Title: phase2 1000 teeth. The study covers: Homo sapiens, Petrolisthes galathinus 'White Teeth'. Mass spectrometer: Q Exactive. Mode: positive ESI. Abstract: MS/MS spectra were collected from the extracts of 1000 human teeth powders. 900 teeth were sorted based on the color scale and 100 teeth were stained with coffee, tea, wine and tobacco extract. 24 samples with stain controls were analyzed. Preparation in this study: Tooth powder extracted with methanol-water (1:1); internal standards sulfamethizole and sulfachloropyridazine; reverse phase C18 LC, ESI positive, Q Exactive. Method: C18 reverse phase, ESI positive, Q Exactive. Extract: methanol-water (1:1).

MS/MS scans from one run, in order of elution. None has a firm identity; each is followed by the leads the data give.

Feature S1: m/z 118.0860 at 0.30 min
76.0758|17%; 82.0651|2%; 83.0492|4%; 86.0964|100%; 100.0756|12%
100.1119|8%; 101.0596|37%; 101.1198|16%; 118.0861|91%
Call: Losses from the precursor: NH3 to 101.0596, H2O to 100.0756, C2H2O to 76.0758. Assigned ions: 101.0596 C5H9O2+, 100.0756 C5H10NO+, 76.0758 C3H10NO+. Ion formula C5H12NO2+; adduct and structure open.

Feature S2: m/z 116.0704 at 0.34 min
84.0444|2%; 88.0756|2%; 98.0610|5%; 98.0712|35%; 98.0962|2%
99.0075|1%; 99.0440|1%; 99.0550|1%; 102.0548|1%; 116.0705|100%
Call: Losses from the precursor: H2O to 98.0610. Ion formula C5H10NO2+; adduct and structure open.

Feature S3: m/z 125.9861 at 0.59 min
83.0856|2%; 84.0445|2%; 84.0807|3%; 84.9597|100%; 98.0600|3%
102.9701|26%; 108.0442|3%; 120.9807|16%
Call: Reads as calcium adduct ion (CaC3H4NO2+).

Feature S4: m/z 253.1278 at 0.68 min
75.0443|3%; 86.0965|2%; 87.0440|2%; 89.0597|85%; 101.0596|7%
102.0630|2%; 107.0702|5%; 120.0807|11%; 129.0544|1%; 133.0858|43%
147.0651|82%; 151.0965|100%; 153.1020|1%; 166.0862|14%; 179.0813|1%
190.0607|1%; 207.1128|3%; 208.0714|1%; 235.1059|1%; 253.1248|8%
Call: Ranked ion formulas (unconfirmed): C10H21O7+, score 0.76. The first would be C10H20O7 as [M+H]+. If C10H21O7+: assigned ions: 151.0965 C6H15O4+, 147.0651 C6H11O4+, 89.0597 C4H9O2+.

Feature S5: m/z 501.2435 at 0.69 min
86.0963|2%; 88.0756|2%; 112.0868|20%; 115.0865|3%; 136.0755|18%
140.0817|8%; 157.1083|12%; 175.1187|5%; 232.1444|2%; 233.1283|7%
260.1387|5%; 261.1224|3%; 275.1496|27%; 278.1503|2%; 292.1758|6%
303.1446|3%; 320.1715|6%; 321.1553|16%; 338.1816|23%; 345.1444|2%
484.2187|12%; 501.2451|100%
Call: Losses from the precursor: NH3 to 484.2187. [M+H]+ of C24H32N6O6; probably Arg-Tyr-Tyr, NC(N)=NCCCC(N)C(=O)NC(Cc1ccc(O)cc1)C(=O)NC(Cc1ccc(O)cc1)C(=O)O or a near isomer. Likely class: Polypeptides.
Possible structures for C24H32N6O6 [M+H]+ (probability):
- Arg-Tyr-Tyr, NC(N)=NCCCC(N)C(=O)NC(Cc1ccc(O)cc1)C(=O)NC(Cc1ccc(O)cc1)C(=O)O (0.73)
- Tyr-Arg-Tyr, NC(N)=NCCCC(NC(=O)C(N)Cc1ccc(O)cc1)C(=O)NC(Cc1ccc(O)cc1)C(=O)O (0.05)
- something else (0.22)

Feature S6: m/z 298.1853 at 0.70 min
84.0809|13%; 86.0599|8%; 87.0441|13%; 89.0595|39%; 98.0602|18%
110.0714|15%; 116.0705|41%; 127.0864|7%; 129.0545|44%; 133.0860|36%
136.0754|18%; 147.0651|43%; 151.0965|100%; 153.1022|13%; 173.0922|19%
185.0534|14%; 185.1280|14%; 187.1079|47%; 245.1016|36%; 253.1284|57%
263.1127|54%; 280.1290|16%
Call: Losses from the precursor: C2H7N to 253.1284. Best ion formula, uncertain: C12H28NO7+. This ion alone may not settle the call.

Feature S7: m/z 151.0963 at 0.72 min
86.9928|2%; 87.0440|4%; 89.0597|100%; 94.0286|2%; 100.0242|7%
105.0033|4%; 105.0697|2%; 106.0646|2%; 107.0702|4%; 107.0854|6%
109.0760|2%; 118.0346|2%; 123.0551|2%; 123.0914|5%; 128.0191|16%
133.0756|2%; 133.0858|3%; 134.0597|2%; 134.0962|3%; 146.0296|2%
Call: Likely Triethylene glycol, OCCOCCOCCO (C6H14O4, [M+H]+). Likely class: Organooxygen compounds.
Possible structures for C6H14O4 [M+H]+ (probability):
- Triethylene glycol, OCCOCCOCCO (0.79)
- something else (0.21)

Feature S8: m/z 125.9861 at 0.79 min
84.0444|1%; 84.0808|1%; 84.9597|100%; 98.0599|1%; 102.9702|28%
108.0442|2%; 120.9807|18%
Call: Reads as calcium adduct ion (CaC3H4NO2+).

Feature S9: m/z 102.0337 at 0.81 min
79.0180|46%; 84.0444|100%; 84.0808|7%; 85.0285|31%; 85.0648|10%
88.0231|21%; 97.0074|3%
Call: Unknown.

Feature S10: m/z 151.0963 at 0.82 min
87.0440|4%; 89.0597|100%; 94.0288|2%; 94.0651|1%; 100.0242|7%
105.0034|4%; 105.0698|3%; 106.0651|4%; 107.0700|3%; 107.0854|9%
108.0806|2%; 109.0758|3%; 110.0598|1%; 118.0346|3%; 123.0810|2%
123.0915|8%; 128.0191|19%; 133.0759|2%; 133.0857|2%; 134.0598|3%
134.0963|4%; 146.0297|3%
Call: By mass alone: 89.0597 C4H9O2+. Often a marker: 89.0597 (polyethylene glycol unit); isomers are possible. Ranked ion formulas (unconfirmed): C6H15O4+, score 0.60. The first would be C6H14O4 as [M+H]+.

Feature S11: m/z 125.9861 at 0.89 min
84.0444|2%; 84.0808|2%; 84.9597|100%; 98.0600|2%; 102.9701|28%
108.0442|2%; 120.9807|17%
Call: Reads as calcium adduct ion (CaC3H4NO2+).

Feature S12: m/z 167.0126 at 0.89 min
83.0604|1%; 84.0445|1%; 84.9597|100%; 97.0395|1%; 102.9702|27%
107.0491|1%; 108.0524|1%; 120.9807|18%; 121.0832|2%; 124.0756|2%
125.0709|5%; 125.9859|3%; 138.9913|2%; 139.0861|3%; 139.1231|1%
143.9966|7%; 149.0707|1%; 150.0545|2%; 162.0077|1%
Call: Likely inorganic or metal-containing ion.

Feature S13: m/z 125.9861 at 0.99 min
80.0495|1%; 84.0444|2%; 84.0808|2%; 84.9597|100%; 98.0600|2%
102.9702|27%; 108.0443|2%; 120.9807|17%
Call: Reads as calcium adduct ion (CaC3H4NO2+).

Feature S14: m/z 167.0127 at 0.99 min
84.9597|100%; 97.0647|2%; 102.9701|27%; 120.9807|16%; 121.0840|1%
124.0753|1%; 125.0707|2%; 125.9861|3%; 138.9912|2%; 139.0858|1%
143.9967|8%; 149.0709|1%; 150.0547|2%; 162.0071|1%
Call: Likely inorganic or metal-containing ion.

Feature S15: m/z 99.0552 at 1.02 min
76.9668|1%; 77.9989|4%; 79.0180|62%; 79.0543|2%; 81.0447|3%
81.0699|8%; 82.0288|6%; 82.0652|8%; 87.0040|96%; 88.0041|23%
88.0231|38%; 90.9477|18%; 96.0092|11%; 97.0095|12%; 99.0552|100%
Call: Ion formula C4H7N2O+; adduct and structure open. This scan alone may not settle the call. Some main peaks are unassigned, so the spectrum may be mixed.

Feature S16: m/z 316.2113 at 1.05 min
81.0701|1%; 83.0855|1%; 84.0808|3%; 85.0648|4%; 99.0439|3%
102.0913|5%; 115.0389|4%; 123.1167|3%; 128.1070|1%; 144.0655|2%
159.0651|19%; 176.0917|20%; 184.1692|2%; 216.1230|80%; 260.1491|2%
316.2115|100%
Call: Main product ions: 216.1230 C10H18NO4+, 176.0917 C7H14NO4+, 159.0651 C7H11O4+. [M+H]+ of C16H29NO5; best candidate, uncertain: COC(=O)CCC(=O)OCCN1C(C)(C)CC(O)CC1(C)C.
Possible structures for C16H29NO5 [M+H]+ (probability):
- COC(=O)CCC(=O)OCCN1C(C)(C)CC(O)CC1(C)C (0.66)
- C=C(CC(=O)OC)OOCCN1C(C)(C)CC(O)CC1(C)C (0.06)
- COC(=O)CCC(=O)OCCN1C(C)(C)CCC(O)C1(C)C (0.03)
- something else (0.25)

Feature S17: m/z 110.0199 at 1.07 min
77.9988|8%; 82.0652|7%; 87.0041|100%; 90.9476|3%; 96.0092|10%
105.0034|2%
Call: Reads as magnesium adduct ion (MgC2H4N3O+).

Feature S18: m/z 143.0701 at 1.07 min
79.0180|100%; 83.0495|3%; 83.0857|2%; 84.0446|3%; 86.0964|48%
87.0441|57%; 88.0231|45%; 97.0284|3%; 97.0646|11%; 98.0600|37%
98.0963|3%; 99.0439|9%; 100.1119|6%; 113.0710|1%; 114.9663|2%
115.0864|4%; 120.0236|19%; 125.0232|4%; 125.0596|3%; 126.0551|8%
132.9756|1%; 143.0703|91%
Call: Losses from the precursor: CH2O2 to 97.0646. By mass alone: 99.0439 C5H7O2+, 98.0600 C5H8NO+, 87.0441 C4H7O2+.

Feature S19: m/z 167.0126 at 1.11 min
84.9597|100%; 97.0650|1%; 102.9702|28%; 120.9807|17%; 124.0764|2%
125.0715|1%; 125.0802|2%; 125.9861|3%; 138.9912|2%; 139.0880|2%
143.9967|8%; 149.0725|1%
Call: Likely inorganic or metal-containing ion.

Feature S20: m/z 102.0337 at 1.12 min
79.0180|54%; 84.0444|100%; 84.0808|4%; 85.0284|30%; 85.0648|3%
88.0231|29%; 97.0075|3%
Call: Not annotated.

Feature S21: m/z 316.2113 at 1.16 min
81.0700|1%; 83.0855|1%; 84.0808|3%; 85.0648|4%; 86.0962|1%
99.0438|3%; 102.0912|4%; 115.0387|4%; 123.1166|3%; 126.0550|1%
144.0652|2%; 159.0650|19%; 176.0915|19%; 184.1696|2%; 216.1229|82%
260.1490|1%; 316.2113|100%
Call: Assigned ions: 216.1229 C10H18NO4+, 176.0915 C7H14NO4+, 159.0650 C7H11O4+. [M+H]+ of C16H29NO5; best candidate, uncertain: COC(=O)CCC(=O)OCCN1C(C)(C)CC(O)CC1(C)C.
Possible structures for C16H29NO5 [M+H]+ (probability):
- COC(=O)CCC(=O)OCCN1C(C)(C)CC(O)CC1(C)C (0.66)
- C=C(CC(=O)OC)OOCCN1C(C)(C)CC(O)CC1(C)C (0.06)
- COC(=O)CCC(=O)OCCN1C(C)(C)CCC(O)C1(C)C (0.03)
- something else (0.25)

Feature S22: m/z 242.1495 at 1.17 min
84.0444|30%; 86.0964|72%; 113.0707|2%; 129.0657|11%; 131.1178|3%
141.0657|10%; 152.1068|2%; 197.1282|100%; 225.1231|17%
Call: Losses from the precursor: NH3 to 225.1231, CH3NO to 197.1282. Main product ions: 197.1282 C10H17N2O2+, 86.0964 C5H12N+, 84.0444 C4H6NO+. Tentatively CC(C)CC1NC(=O)C(CCC(N)=O)NC1=O or a related isomer (C11H19N3O3, [M+H]+). Likely class: Carboxylic acids and derivatives.
Possible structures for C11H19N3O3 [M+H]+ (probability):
- CC(C)CC1NC(=O)C(CCC(N)=O)NC1=O (0.63)
- 3-(5-butan-2-yl-3,6-dioxopiperazin-2-yl)propanamide, CCC(C)C1NC(=O)C(CCC(N)=O)NC1=O (in silico) (0.03)
- something else (0.34)
